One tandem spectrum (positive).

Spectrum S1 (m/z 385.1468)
strong (>30%): 385.146 [C22H25O4S+ precursor]
medium (5-30%): 161.060 [C10H9O2+]
weak (<5%): 91.055 [C7H7+] 107.049 [C7H7O+] 119.049 [C8H7O+] 123.044 [C7H7O2+] 129.070 [C10H9+] 131.049 [C9H7O+] 137.059 [C8H9O2+] 149.024 [C8H5O3+] 151.075 [C9H11O2+] 153.018 [C7H5O4+] 161.096 [C11H13O+] 167.071 [C9H11O3+] 175.075 [C11H11O2+] 189.091 [C12H13O2+] 207.101 [C12H15O3+] 231.102 [C14H15O3+] 303.049 311.128 [C19H19O4+] 323.127 [C20H19O4+] 325.126 [C20H21O2S+]
Interpretation: Best ion formula, uncertain: C22H25O4S+. CE 27.5.
Chance of each structure for C22H24O4S [M+H]+: Elafibranor, CSc1ccc(C(=O)C=Cc2cc(C)c(OC(C)(C)C(=O)O)c(C)c2)cc1, p=0.21; COc1cc(CCc2cscc2CCc2ccc(O)c(OC)c2)ccc1O, p=0.07; something else, p=0.72

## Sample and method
Study organism: Callistemon rigidus
Instrument: Q Exactive
Study: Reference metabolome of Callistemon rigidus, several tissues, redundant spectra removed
